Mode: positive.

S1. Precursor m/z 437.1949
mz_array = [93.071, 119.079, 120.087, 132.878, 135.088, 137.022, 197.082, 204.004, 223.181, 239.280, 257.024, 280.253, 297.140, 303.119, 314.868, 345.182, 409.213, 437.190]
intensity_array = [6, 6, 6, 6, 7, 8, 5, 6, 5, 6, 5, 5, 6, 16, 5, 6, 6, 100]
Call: Best ion formula, uncertain: C24H30NaO6+. This ion alone may not settle the call. It comes off at 314 s.

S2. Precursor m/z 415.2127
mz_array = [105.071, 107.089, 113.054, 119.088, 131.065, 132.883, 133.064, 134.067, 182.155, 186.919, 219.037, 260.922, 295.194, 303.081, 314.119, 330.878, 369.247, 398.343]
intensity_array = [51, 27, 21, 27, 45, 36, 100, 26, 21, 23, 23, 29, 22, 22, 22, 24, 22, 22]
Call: Best ion formula, uncertain: C24H31O6+. A better scan would help confirm this. Much of the strong signal is not assigned to this ion. It comes off at 341 s.

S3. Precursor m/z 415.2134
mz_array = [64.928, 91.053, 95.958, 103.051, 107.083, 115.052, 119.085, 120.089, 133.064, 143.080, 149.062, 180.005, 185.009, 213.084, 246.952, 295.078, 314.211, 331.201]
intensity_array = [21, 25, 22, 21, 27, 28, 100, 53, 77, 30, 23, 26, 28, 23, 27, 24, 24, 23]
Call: Best ion formula, uncertain: C22H32NaO6+. A better scan would help confirm this. It comes off at 327 s.

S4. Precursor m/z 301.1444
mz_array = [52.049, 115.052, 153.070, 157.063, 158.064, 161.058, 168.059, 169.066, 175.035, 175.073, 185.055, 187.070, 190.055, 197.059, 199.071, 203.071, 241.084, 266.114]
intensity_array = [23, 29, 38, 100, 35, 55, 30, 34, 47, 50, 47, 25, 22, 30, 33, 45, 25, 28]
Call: Best ion formula, uncertain: C18H21O4+. Much of the strong signal is not assigned to this ion. It comes off at 307 s.

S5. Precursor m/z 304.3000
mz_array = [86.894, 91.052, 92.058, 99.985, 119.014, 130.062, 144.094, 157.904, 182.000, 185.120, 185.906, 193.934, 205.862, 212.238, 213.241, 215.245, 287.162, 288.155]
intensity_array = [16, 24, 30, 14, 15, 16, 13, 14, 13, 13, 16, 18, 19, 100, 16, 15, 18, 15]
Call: The ion is C21H38N+. Much of the strong signal is not assigned to this ion. It comes off at 328 s.

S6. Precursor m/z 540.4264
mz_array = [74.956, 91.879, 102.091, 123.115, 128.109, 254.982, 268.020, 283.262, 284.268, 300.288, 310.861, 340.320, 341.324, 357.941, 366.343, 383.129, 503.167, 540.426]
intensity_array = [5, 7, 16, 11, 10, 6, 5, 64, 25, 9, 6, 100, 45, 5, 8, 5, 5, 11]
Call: Likely formula C31H57NO6 ([M+H]+, ion C31H58NO6+). Class: Fatty Acyls. Estimated probability 0.77. It comes off at 367 s.
Assigned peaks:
  540.426 C31H58NO6+ (precursor)
  340.320 C21H42NO2+
  300.288 C18H38NO2+
  283.262 C18H35O2+
  123.115 C9H15+
  102.091 C5H12NO+
Chance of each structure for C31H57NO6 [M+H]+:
  CCCCCCCCCCCCCCCC(=O)OCCN1C(C)(C)CC(OC(=O)CCC(=O)O)CC1(C)C (in silico), p=23%
  something else, p=77%

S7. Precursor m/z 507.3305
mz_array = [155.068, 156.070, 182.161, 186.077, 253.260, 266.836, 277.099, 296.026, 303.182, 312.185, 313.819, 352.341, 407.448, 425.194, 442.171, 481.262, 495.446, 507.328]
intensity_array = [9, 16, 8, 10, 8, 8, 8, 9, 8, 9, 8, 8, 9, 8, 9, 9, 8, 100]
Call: Best ion formula, uncertain: C29H47O7+. A better scan would help confirm this. It comes off at 376 s.

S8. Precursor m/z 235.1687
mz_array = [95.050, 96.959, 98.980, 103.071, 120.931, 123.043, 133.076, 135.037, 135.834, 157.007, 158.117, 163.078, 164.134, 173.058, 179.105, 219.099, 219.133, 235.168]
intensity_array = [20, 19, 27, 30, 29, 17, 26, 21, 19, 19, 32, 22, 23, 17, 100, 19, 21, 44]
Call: The ion is C15H23O2+. A better scan would help confirm this. Much of the strong signal is not assigned to this ion. It comes off at 351 s.

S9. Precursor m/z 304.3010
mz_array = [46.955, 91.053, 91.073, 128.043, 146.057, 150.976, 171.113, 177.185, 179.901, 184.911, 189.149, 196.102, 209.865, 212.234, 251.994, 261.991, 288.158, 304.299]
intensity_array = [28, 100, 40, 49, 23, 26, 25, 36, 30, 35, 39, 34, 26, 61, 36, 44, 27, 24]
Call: Tentatively Benzododecinium, CCCCCCCCCCCC[N+](C)(C)Cc1ccccc1 or a related isomer (C21H38N, [M]+). Much of the strong signal is not assigned to this ion. It comes off at 330 s.

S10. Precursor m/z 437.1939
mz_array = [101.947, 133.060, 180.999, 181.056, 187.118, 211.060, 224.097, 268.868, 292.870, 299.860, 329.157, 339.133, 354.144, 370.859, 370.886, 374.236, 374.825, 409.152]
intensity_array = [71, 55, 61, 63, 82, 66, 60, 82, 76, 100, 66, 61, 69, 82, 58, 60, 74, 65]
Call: Best ion formula, uncertain: C24H30NaO6+. This ion alone may not settle the call. Much of the strong signal is not assigned to this ion. It comes off at 334 s.

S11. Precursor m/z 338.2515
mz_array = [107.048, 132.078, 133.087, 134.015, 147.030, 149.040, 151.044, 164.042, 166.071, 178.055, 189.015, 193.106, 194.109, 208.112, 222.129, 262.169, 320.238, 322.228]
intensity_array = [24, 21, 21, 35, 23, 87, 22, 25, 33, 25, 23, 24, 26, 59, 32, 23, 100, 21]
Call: [M+H]+ of C20H35NOS; best candidate, uncertain: suloctidil, CCCCCCCCNC(C)C(O)c1ccc(SC(C)C)cc1. It comes off at 301 s.

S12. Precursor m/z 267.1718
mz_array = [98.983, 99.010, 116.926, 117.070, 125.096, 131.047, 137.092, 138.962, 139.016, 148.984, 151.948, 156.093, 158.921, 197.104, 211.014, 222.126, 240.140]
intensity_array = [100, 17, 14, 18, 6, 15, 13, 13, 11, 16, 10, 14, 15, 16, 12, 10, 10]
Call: Best ion formula, uncertain: C12H28O4P+. Much of the strong signal is not assigned to this ion. It comes off at 344 s.

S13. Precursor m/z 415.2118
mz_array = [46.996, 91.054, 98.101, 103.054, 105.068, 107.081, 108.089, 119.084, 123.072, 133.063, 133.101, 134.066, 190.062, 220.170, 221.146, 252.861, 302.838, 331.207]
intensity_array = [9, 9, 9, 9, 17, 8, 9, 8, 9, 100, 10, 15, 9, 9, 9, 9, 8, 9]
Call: Best ion formula, uncertain: C24H31O6+. Estimated probability 0.58. It comes off at 331 s.
Assigned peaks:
  133.101 C10H13+
  133.063 C9H9O+
  119.084 C9H11+
  105.068 C8H9+
  103.054 C8H7+
  91.054 C7H7+
Chance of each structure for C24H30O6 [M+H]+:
  CCc1ccc(C2OC3COC(c4ccc(CC)cc4)OC3C(C(O)CO)O2)cc1, p=15%
  something else, p=85%

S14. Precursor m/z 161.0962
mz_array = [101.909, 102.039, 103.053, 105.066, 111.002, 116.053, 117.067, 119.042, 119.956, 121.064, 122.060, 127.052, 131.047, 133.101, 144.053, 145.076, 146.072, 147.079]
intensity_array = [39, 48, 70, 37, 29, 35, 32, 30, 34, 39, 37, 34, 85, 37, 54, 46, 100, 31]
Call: Best ion formula, uncertain: C11H13O+. Much of the strong signal is not assigned to this ion. It comes off at 361 s.

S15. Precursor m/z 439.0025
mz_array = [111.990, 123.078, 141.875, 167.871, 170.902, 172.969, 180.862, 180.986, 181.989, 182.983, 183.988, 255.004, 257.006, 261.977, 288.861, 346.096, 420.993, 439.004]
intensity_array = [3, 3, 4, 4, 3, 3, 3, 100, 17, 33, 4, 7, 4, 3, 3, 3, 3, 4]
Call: Reads as inorganic or metal-containing ion. Estimated probability 0.80. It comes off at 300 s.

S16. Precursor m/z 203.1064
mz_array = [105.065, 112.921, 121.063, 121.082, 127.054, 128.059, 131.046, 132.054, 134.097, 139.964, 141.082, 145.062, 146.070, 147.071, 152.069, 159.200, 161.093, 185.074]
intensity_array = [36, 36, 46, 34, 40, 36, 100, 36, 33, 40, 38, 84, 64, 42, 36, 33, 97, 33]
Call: The ion is C13H15O2+. A better scan would help confirm this. Much of the strong signal is not assigned to this ion. It comes off at 363 s.

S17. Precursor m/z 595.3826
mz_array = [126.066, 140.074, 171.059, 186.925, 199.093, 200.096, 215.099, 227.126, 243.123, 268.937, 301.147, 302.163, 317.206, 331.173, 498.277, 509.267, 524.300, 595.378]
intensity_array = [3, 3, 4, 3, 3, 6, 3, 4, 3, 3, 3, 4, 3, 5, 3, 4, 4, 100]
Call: Best ion formula, uncertain: C33H55O9+. A better scan would help confirm this. It comes off at 371 s.

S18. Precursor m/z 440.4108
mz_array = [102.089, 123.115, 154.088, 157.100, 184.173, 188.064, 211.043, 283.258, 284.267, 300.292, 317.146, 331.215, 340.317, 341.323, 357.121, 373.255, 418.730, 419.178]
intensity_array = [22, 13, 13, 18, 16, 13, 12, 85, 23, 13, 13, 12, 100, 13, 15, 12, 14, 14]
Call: The ion is C27H54NO3+. A better scan would help confirm this. Much of the strong signal is not assigned to this ion. It comes off at 363 s.

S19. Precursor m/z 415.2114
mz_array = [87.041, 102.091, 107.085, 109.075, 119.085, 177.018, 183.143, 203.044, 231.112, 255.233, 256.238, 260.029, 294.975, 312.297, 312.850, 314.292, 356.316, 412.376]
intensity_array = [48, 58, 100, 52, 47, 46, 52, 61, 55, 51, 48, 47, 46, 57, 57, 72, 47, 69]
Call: Best ion formula, uncertain: C24H31O6+. A better scan would help confirm this. Much of the strong signal is not assigned to this ion. It comes off at 334 s.

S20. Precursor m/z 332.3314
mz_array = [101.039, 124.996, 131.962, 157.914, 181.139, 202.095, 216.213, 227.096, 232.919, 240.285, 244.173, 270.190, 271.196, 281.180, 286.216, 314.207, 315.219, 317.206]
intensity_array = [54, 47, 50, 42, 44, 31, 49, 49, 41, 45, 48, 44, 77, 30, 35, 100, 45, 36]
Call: Best ion formula, uncertain: C23H42N+. A better scan would help confirm this. Much of the strong signal is not assigned to this ion. It comes off at 358 s.

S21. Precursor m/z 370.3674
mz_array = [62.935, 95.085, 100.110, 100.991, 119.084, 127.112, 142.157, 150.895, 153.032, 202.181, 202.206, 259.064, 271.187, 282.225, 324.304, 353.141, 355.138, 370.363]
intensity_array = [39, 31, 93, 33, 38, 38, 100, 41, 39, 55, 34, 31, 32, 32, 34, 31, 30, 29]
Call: Best ion formula, uncertain: C23H48NO2+. A better scan would help confirm this. It comes off at 363 s.

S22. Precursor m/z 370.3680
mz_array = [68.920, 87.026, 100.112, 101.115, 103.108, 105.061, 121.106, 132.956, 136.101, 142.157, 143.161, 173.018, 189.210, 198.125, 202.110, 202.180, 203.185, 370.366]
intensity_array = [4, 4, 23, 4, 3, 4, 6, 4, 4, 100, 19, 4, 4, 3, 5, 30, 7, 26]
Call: Best ion formula, uncertain: C23H48NO2+. A better scan would help confirm this. Estimated probability 0.74. It comes off at 361 s.
Assigned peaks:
  370.366 C23H48NO2+ (precursor)
  202.180 C11H24NO2+
  142.157 C9H20N+
  100.112 C6H14N+

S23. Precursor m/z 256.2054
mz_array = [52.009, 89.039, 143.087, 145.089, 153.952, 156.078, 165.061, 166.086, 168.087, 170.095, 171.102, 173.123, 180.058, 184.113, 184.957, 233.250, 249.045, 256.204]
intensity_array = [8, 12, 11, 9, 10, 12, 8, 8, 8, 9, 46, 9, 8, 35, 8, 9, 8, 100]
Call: Best ion formula, uncertain: C18H26N+. It comes off at 334 s.

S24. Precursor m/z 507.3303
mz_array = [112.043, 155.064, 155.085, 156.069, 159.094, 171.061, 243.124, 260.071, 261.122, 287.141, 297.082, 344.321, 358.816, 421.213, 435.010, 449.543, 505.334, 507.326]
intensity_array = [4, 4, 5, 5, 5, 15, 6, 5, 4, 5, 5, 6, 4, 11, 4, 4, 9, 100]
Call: Best ion formula, uncertain: C29H47O7+. A better scan would help confirm this. It comes off at 375 s.

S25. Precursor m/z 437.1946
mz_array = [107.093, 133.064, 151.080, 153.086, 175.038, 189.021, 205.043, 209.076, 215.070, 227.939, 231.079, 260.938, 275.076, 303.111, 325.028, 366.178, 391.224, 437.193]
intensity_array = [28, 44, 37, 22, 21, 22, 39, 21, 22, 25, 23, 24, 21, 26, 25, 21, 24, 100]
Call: Best ion formula, uncertain: C24H30NaO6+. This ion alone may not settle the call. Much of the strong signal is not assigned to this ion. It comes off at 331 s.

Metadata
Instrument: maXis
Run details: extract: methanol; run type: standard; dose: 10 µM
Project: NIH Pharmacologically Active Library
MassIVE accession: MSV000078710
